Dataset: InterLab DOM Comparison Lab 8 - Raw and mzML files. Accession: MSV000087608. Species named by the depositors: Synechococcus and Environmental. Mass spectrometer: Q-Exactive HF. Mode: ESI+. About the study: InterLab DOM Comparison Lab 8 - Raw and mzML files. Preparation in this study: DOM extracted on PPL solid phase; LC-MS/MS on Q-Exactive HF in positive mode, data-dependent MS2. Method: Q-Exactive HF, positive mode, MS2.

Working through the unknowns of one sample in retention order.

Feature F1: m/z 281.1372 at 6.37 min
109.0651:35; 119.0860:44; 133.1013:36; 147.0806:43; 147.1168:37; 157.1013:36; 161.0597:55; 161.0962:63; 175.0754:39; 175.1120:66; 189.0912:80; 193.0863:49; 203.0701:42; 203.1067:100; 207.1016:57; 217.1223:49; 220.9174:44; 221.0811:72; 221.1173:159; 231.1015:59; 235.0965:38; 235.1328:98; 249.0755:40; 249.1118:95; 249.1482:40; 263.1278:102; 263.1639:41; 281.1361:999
Losses from the precursor: H2O to 263.1278, CH4O to 249.1118, CH2O2 to 235.1328, C2H4O2 to 221.1173. By mass alone: 157.1013 C12H13+, 147.1168 C11H15+, 133.1013 C10H13+, 119.0860 C9H11+, 109.0651 C7H9O+. No confident formula. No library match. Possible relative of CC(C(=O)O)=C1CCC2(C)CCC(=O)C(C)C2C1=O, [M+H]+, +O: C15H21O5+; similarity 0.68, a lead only.

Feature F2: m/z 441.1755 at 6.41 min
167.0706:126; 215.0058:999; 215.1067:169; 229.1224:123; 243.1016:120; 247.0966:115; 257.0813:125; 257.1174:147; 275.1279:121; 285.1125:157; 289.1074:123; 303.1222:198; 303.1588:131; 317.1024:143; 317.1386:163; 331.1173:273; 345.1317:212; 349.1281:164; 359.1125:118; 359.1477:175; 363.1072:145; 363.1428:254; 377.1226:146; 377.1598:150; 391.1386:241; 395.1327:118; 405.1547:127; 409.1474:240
C21H29O10+; most likely C21H28O10 as [M+H]+. No structure assigned.
Assigned peaks: 405.1547 C21H25O8+ (loss of 2 H2O); 391.1386 C20H23O8+ (loss of CH6O2); 377.1598 C20H25O7+ (loss of CH2O2 + H2O); 363.1072 C18H19O8+ (loss of C3H10O2); 359.1125 C19H19O7+ (loss of C2H10O3); 349.1281 C18H21O7+ (loss of C3H8O3); 331.1173 C18H19O6+ (loss of C3H10O4); 317.1386 C18H21O5+ (loss of C3H8O5); 303.1588 C18H23O4+ (loss of C3H6O6); 289.1074 C16H17O5+ (loss of C5H12O5); 275.1279 C16H19O4+ (loss of C5H10O6); 257.1174 C16H17O3+ (loss of C5H12O7); 247.0966 C14H15O4+ (loss of C7H14O6); 243.1016 C15H15O3+ (loss of C6H14O7); 229.1224 C15H17O2+; 215.1067 C14H15O2+; 167.0706 C9H11O3+

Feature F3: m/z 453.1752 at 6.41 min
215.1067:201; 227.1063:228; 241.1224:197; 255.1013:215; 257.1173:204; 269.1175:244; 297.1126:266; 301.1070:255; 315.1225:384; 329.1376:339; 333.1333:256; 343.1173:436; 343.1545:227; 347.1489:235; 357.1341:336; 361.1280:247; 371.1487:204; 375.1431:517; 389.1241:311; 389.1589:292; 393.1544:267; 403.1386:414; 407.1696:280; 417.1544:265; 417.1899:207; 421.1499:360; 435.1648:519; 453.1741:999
C22H29O10+; most likely C22H28O10 as [M+H]+. No structure assigned.
Assigned peaks: 453.1741 C22H29O10+ precursor; 435.1648 C22H27O9+ (loss of H2O); 421.1499 C21H25O9+ (loss of CH4O); 417.1544 C22H25O8+ (loss of 2 H2O); 403.1386 C21H23O8+ (loss of CH6O2); 393.1544 C20H25O8+ (loss of C2H4O2); 389.1241 C20H21O8+ (loss of C2H8O2); 371.1487 C21H23O6+ (loss of CH6O4); 361.1280 C19H21O7+ (loss of C3H8O3); 357.1341 C20H21O6+ (loss of C2H8O4); 347.1489 C19H23O6+ (loss of C3H6O4); 343.1545 C20H23O5+ (loss of C2H6O5); 343.1173 C19H19O6+ (loss of C3H10O4); 333.1333 C18H21O6+ (loss of C4H8O4); 315.1225 C18H19O5+ (loss of C4H10O5); 301.1070 C17H17O5+ (loss of C5H12O5); 269.1175 C17H17O3+ (loss of C5H12O7); 257.1173 C16H17O3+ (loss of C6H12O7); 255.1013 C16H15O3+ (loss of C6H14O7); 241.1224 C16H17O2+; 227.1063 C15H15O2+; 215.1067 C14H15O2+

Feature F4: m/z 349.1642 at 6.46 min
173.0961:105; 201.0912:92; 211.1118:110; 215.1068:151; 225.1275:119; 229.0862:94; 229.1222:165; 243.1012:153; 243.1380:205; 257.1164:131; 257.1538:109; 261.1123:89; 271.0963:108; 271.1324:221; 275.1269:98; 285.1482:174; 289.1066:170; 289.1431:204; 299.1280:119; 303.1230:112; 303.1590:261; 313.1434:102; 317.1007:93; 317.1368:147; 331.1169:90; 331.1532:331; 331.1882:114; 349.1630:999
Losses from the precursor: CH2O2 to 303.1590, C2H6O to 303.1230, C2H4O2 to 289.1431, CH2O2 + H2O to 285.1482. No confident formula. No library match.

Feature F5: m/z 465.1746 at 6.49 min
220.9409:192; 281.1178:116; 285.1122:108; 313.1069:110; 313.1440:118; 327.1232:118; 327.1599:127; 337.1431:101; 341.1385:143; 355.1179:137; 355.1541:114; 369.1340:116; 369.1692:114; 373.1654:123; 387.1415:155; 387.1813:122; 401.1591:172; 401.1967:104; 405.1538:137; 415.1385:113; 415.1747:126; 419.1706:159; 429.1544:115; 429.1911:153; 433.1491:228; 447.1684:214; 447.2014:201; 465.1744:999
Tentative composition C23H29O10+.
Assigned peaks: 465.1744 C23H29O10+ precursor; 433.1491 C22H25O9+ (loss of CH4O); 429.1544 C23H25O8+ (loss of 2 H2O); 419.1706 C22H27O8+ (loss of CH2O2); 415.1385 C22H23O8+ (loss of CH6O2); 401.1591 C22H25O7+ (loss of CH2O2 + H2O); 387.1813 C22H27O6+ (loss of CH2O4); 373.1654 C21H25O6+ (loss of C2H4O4); 369.1340 C21H21O6+ (loss of C2H8O4); 355.1541 C21H23O5+ (loss of C2H6O5); 355.1179 C20H19O6+ (loss of C3H10O4); 341.1385 C20H21O5+ (loss of C3H8O5); 327.1599 C20H23O4+ (loss of C3H6O6); 327.1232 C19H19O5+ (loss of C4H10O5); 313.1440 C19H21O4+ (loss of C4H8O6); 313.1069 C18H17O5+ (loss of C5H12O5); 285.1122 C17H17O4+ (loss of C6H12O6); 281.1178 C18H17O3+ (loss of C5H12O7)

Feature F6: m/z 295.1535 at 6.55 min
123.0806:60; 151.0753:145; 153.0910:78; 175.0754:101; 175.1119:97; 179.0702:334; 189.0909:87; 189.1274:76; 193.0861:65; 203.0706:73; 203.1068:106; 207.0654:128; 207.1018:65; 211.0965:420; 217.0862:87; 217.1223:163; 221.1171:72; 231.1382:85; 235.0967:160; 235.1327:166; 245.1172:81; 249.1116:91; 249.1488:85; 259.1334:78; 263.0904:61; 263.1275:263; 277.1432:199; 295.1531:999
C16H23O5+; most likely C16H22O5 as [M+H]+. No structure assigned.
Assigned peaks: 295.1531 C16H23O5+ precursor; 277.1432 C16H21O4+ (loss of H2O); 263.1275 C15H19O4+ (loss of CH4O); 259.1334 C16H19O3+ (loss of 2 H2O); 249.1488 C15H21O3+ (loss of CH2O2); 245.1172 C15H17O3+ (loss of CH6O2); 235.1327 C14H19O3+ (loss of C2H4O2); 235.0967 C13H15O4+ (loss of C3H8O); 231.1382 C15H19O2+ (loss of CH2O2 + H2O); 221.1171 C13H17O3+ (loss of C3H6O2); 217.1223 C14H17O2+ (loss of C2H6O3); 217.0862 C13H13O3+ (loss of C3H10O2); 211.0965 C11H15O4+ (loss of C5H8O); 207.1018 C12H15O3+ (loss of C4H8O2); 207.0654 C11H11O4+ (loss of C5H12O); 203.1068 C13H15O2+ (loss of C3H8O3); 193.0861 C11H13O3+ (loss of C5H10O2); 189.1274 C13H17O+ (loss of C3H6O4); 189.0909 C12H13O2+ (loss of C4H10O3); 179.0702 C10H11O3+ (loss of C6H12O2); 175.1119 C12H15O+ (loss of C4H8O4); 175.0754 C11H11O2+ (loss of C5H12O3); 153.0910 C9H13O2+ (loss of C7H10O3); 151.0753 C9H11O2+ (loss of C7H12O3); 123.0806 C8H11O+ (loss of C8H12O4)

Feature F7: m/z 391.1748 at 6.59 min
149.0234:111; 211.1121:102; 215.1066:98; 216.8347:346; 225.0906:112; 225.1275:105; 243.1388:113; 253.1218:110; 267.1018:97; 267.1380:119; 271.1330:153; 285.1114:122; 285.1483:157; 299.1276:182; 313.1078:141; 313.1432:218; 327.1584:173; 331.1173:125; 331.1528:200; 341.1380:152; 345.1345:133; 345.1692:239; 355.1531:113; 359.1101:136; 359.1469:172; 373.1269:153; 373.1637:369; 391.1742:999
C21H27O7+; most likely C21H26O7 as [M+H]+. No structure assigned.
Assigned peaks: 391.1742 C21H27O7+ precursor; 345.1345 C19H21O6+ (loss of C2H6O); 341.1380 C20H21O5+ (loss of CH6O2); 331.1173 C18H19O6+ (loss of C3H8O); 313.1432 C19H21O4+ (loss of C2H6O3); 313.1078 C18H17O5+ (loss of C3H10O2); 299.1276 C18H19O4+ (loss of C3H8O3); 285.1483 C18H21O3+ (loss of C3H6O4); 271.1330 C17H19O3+ (loss of C4H8O4); 267.1380 C18H19O2+ (loss of C3H8O5); 243.1388 C16H19O2+ (loss of C5H8O5); 225.1275 C16H17O+ (loss of C5H10O6); 225.0906 C15H13O2+ (loss of C6H14O5); 215.1066 C14H15O2+ (loss of C7H12O5); 211.1121 C15H15O+ (loss of C6H12O6); 149.0234 C8H5O3+

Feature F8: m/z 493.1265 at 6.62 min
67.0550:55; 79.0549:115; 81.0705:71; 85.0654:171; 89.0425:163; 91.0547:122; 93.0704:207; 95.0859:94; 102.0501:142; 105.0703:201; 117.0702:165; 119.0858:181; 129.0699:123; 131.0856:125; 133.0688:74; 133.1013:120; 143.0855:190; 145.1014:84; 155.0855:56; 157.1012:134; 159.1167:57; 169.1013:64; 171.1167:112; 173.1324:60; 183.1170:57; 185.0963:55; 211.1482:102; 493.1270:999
By mass alone: 173.1324 C13H17+, 171.1167 C13H15+, 169.1013 C13H13+, 159.1167 C12H15+, 157.1012 C12H13+, 155.0855 C12H11+, 145.1014 C11H13+, 143.0855 C11H11+, 133.1013 C10H13+, 131.0856 C10H11+, 129.0699 C10H9+, 119.0858 C9H11+, 117.0702 C9H9+, 105.0703 C8H9+, 95.0859 C7H11+, 93.0704 C7H9+, 91.0547 C7H7+, 85.0654 C5H9O+, 81.0705 C6H9+, 79.0549 C6H7+. Often a marker: 91.0547 (benzyl or tropylium); isomers are possible. No confident formula. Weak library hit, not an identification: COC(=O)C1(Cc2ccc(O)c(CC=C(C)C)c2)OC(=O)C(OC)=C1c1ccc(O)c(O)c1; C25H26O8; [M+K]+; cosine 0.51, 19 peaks.

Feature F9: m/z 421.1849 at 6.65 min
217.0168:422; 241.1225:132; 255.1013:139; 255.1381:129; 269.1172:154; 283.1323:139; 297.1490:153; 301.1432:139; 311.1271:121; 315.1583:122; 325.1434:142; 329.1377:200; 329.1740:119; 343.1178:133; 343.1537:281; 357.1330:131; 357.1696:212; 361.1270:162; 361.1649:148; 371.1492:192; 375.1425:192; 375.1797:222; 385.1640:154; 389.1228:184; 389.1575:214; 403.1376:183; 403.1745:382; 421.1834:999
Losses from the precursor: H2O to 403.1745, 2 H2O to 385.1640, CH2O2 to 375.1797, CH2O2 + H2O to 357.1696. No confident formula. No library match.

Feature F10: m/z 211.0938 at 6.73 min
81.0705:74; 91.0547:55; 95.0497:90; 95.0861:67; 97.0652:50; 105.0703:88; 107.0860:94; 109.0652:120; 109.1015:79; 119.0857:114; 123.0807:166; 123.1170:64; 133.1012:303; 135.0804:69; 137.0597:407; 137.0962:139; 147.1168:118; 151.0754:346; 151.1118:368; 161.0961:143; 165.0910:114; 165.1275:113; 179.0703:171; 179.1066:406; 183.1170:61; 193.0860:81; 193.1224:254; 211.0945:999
C9H16NaO4+; most likely C9H16O4 as [M+Na]+. No structure assigned.

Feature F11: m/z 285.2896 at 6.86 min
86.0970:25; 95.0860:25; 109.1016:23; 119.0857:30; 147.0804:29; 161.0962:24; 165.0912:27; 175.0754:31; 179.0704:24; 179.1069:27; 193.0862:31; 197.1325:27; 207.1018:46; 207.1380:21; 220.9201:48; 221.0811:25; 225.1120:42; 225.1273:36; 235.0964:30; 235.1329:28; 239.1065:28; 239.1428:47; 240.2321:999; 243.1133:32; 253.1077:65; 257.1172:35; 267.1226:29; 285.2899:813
Likely N-[3-(Dimethylamino)propyl]dodecanamide, CCCCCCCCCCCC(=O)NCCCN(C)C or a close isomer (C17H36N2O, [M+H]+).
Possible structures for C17H36N2O [M+H]+ (probability): N-[3-(Dimethylamino)propyl]dodecanamide, CCCCCCCCCCCC(=O)NCCCN(C)C 20%; other 80%
Assigned peaks: 285.2899 C17H37N2O+ precursor; 240.2321 C15H30NO+ (loss of C2H7N)

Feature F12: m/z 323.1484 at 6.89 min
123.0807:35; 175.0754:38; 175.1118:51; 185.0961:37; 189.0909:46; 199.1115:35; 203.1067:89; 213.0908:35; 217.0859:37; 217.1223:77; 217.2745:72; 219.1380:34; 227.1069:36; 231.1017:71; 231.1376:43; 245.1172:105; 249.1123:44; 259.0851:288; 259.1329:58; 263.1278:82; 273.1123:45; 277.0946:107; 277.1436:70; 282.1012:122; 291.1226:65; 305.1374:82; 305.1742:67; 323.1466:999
Losses from the precursor: CH4O to 291.1226, CH2O2 to 277.1436, C2H4O2 to 263.1278, CH2O2 + H2O to 259.1329. By mass alone: 123.0807 C8H11O+. No confident formula. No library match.

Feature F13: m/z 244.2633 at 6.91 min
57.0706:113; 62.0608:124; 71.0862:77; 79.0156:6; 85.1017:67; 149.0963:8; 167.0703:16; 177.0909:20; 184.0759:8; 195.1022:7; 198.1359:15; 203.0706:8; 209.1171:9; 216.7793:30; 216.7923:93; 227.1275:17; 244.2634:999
C15H34NO+; most likely C15H33NO as [M+H]+. No structure assigned. This scan alone may not settle the call.
Possible structures for C15H33NO [M+H]+ (probability): 2-(tridecan-2-ylamino)ethanol, CCCCCCCCCCCC(C)NCCO 11%; other 89%
Assigned peaks: 244.2634 C15H34NO+ precursor; 85.1017 C6H13+ (loss of C9H21NO); 71.0862 C5H11+ (loss of C10H23NO); 62.0608 C2H8NO+ (loss of C13H26); 57.0706 C4H9+ (loss of C11H25NO)

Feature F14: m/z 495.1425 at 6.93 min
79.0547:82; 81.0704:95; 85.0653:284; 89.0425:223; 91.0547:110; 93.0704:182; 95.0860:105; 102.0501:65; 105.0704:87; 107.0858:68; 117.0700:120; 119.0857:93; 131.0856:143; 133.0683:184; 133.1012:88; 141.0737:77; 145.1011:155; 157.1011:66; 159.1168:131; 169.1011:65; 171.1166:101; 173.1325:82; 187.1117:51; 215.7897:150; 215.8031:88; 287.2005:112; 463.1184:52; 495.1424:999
Losses from the precursor: CH4O to 463.1184. By mass alone: 173.1325 C13H17+, 169.1011 C13H13+, 159.1168 C12H15+, 157.1011 C12H13+, 145.1011 C11H13+, 133.1012 C10H13+, 131.0856 C10H11+, 119.0857 C9H11+, 117.0700 C9H9+, 107.0858 C8H11+, 105.0704 C8H9+, 95.0860 C7H11+, 93.0704 C7H9+, 91.0547 C7H7+, 85.0653 C5H9O+, 81.0704 C6H9+, 79.0547 C6H7+. Often a marker: 91.0547 (benzyl or tropylium); isomers are possible. Ranked ion formulas (unconfirmed): C22H27N2O9S+, score 0.29. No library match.

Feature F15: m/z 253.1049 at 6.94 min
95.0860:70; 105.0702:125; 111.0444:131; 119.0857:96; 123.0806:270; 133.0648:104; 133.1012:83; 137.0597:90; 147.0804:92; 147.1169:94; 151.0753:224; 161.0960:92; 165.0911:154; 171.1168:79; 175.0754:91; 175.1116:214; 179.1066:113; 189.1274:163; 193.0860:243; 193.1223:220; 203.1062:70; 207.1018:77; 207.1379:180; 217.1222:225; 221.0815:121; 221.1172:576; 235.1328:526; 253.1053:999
C11H18NaO5+; most likely C11H18O5 as [M+Na]+. No structure assigned.

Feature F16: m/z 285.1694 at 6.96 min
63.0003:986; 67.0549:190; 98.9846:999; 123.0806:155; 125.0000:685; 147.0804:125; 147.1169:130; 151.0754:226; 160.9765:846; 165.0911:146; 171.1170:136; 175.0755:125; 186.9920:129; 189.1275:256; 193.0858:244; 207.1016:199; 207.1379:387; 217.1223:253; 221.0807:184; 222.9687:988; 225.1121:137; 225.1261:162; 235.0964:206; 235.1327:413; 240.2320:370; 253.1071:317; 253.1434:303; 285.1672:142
Likely calcium adduct ion: CaC10H28N3O2Na+.

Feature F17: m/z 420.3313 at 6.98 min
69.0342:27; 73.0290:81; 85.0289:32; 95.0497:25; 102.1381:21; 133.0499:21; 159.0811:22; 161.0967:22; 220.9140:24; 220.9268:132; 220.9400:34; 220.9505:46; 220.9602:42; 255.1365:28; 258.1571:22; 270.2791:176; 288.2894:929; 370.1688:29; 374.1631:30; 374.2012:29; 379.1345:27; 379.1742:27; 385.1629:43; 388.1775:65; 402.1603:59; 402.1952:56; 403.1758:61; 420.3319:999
Tentative composition C22H46NO6+.
Possible structures for C22H42O6 [M+NH4]+ (probability): Span 40, CCCCCCCCCCCCCCCC(=O)OCC(O)C1OCC(O)C1O 25%; other 75%
Assigned peaks: 420.3319 C22H46NO6+ precursor; 288.2894 C17H38NO2+ (loss of C5H8O4); 270.2791 C17H36NO+ (loss of C5H10O5); 73.0290 C3H5O2+

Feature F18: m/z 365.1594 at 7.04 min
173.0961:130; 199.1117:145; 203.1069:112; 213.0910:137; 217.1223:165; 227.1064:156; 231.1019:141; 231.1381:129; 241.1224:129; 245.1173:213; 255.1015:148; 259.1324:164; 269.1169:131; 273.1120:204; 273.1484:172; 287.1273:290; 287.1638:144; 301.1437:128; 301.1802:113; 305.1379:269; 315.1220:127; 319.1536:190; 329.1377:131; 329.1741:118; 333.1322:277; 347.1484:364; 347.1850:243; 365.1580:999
Losses from the precursor: CH2O2 + H2O to 301.1437, C6H10O5 to 203.1069. By mass alone: 173.0961 C12H13O+. No confident formula. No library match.

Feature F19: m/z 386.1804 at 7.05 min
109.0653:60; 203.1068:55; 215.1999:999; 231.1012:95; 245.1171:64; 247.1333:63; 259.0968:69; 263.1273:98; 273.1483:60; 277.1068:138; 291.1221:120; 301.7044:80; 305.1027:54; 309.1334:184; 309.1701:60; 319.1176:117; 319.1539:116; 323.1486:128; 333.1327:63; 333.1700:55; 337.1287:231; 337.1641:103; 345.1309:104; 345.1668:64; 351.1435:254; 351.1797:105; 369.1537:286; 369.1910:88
C18H28NO8+; most likely C18H24O8 as [M+NH4]+. No structure assigned.
